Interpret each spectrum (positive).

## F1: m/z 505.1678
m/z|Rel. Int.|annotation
203.053|100|C6H12NaO6+
505.168|53|precursor
137.060|11|C8H9O2+
325.104|11|C17H18NaO5+
204.054|3|
70.934|3|
419.444|3|
139.003|3|
165.114|3|
185.171|3|
350.778|2|
Annotation?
[M+Na]+ of C23H30O11; a weak lead is Hovetrichoside A, COc1cc(C(CO)C(OC2OC(CO)C(O)C(O)C2O)c2ccc(O)c(OC)c2)ccc1O or something close to it. Likely class: Stilbenes. Confidence 0.60. tR 1.8 min.
Structure candidates for C23H30O11 [M+Na]+, most likely first: Hovetrichoside A, COc1cc(C(CO)C(OC2OC(CO)C(O)C(O)C2O)c2ccc(O)c(OC)c2)ccc1O, p=0.60 | none of these, p=0.40

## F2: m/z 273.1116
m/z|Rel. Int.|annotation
195.113|100|
241.085|76|C15H13O3+ loss of CH4O
213.091|67|C14H13O2+ loss of C2H4O2
149.060|61|C9H9O2+
213.123|55|
181.065|53|C13H9O+ loss of C3H8O3
273.110|37|precursor
151.075|30|C9H11O2+
227.175|28|
170.117|26|
123.044|21|C7H7O2+
209.059|18|C14H9O2+ loss of C2H8O2
231.031|18|
100.112|16|
Which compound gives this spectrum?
Ion C16H17O4+, likely [M+H]+ of C16H16O4; structure open. Confidence 0.98. tR 1.8 min.
Structure candidates for C16H16O4 [M+H]+, most likely first: 3,3'-dimethoxystilbene-4,4'-diol, COc1cc(C=Cc2ccc(O)c(OC)c2)ccc1O, p=0.13 | none of these, p=0.87

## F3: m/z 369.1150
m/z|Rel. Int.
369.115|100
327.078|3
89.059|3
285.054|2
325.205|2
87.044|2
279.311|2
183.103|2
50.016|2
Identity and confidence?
Ion formula probably C15H22NaO9+. This scan alone may not settle the call. tR 1.8 min.

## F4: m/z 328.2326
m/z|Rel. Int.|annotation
89.060|100|C4H9O2+
283.175|72|C12H27O7+ loss of C2H7N
133.086|66|C6H13O3+
103.039|36|C4H7O3+
264.873|18|
177.112|18|C8H17O4+
282.883|18|
226.893|17|
304.899|11|
254.888|9|
208.883|8|
87.044|7|C4H7O2+
236.878|7|
103.075|4|
What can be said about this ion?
Tentatively CCOCCOCCOCCOCCOCCOCCO (C14H30O7, [M+NH4]+). Likely class: Organooxygen compounds. Confidence 0.58. tR 1.8 min.
Structure candidates for C14H30O7 [M+NH4]+, most likely first: CCOCCOCCOCCOCCOCCOCCO, p=0.58 | none of these, p=0.42

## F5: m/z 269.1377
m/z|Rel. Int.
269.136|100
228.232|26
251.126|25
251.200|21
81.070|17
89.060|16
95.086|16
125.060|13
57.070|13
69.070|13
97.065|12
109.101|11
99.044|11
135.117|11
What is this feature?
Neutral losses: H2O to 251.126. Fragments with one fitting formula: 135.117 C10H15+, 125.060 C7H9O2+, 109.101 C8H13+, 99.044 C5H7O2+, 97.065 C6H9O+, 95.086 C7H11+, 89.060 C4H9O2+, 81.070 C6H9+, 69.070 C5H9+, 57.070 C4H9+. Possible markers: 89.060 (polyethylene glycol unit). tR 1.8 min.

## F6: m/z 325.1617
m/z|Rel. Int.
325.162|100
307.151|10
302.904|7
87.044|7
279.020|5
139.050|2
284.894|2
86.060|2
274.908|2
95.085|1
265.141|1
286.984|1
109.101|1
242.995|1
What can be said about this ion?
The ion is C15H26NaO6+. This scan alone may not settle the call. tR 1.8 min.

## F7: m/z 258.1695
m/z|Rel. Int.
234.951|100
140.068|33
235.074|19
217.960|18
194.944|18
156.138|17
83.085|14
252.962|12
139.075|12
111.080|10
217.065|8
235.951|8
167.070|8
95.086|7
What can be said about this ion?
Ion formula probably C13H24NO4+. Much of the strong signal is not assigned to this ion. tR 1.8 min.

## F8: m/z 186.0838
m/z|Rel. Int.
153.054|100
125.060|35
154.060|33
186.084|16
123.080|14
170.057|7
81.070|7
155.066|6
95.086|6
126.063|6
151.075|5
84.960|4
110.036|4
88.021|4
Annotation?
Ion C9H13O4+, likely [M+H]+ of C9H12O4; structure open. The selected precursor is its M+1 isotope peak. Confidence 0.91. tR 1.8 min.

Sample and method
Acquired on: Q Exactive
Run type: pooled QC
Method: C18 positive ESI Q Exactive Plus
Study: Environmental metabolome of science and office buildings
